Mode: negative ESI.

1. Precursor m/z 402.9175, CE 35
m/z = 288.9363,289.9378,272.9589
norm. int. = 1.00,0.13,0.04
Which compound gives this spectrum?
Reads as inorganic or metal-containing ion.

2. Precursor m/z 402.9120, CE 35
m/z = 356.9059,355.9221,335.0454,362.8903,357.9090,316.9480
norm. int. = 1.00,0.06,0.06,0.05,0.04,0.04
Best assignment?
Reads as inorganic or metal-containing ion.

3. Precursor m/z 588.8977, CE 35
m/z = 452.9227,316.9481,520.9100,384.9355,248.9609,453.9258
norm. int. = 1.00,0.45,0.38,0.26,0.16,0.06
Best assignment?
Reads as inorganic or metal-containing ion.

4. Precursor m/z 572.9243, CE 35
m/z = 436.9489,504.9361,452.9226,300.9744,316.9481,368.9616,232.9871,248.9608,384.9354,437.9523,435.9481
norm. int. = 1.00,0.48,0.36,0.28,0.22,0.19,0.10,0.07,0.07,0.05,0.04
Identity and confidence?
Reads as inorganic or metal-containing ion.

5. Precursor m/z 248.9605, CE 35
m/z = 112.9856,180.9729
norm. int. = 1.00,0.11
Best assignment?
Likely salt cluster ion: C4O4F6Na-.

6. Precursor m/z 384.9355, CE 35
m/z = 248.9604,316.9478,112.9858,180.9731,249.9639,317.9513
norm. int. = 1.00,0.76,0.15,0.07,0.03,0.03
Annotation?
Reads as inorganic or metal-containing ion.

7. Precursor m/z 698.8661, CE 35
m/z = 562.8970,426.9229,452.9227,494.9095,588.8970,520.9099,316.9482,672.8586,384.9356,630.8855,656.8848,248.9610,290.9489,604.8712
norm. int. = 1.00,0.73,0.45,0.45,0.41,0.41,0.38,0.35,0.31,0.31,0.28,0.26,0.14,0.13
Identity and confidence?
Reads as inorganic or metal-containing ion.

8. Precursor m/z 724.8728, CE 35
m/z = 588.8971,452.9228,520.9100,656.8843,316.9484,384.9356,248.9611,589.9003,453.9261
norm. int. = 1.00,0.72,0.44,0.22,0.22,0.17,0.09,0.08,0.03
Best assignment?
Likely salt cluster ion: C11H7O18F6Na8-.

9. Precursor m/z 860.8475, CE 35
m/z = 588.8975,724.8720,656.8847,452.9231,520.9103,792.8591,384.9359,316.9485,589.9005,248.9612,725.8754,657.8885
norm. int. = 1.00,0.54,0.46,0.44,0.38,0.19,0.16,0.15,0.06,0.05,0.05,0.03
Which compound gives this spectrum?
Likely salt cluster ion: C13H9O22F6Na10-.

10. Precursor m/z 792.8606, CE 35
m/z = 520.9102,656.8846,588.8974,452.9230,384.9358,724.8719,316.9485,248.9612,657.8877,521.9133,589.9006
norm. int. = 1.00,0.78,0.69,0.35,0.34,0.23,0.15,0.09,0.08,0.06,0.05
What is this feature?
Likely salt cluster ion: C12H12O24Na11-.

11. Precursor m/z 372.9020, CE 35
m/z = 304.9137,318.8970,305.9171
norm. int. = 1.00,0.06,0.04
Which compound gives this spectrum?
Reads as inorganic or metal-containing ion.

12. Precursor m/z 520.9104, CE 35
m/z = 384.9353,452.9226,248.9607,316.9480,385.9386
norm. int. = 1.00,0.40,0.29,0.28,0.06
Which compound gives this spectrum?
Reads as inorganic or metal-containing ion.

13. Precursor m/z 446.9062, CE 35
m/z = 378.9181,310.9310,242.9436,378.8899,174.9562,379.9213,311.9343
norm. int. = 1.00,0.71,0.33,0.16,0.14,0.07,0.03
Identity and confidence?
Reads as inorganic or metal-containing ion.

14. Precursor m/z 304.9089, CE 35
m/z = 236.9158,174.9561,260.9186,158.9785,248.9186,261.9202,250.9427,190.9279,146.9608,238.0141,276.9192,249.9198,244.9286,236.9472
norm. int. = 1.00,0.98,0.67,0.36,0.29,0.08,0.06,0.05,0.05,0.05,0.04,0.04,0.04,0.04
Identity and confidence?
Reads as inorganic or metal-containing ion.

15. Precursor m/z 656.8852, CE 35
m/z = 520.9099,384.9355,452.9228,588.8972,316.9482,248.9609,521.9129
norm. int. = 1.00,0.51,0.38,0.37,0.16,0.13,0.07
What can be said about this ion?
Reads as inorganic or metal-containing ion.
